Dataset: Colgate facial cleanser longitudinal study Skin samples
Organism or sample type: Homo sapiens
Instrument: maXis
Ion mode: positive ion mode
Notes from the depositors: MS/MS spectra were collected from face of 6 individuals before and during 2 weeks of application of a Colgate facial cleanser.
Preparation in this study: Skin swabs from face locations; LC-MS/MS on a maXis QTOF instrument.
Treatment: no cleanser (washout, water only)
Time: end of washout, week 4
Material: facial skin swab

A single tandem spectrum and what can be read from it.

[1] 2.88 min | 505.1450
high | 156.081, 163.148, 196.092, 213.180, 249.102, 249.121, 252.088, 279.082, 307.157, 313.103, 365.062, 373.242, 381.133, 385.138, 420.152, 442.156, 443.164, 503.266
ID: Small ions: 163.148 C12H19+, 156.081 C11H10N+.
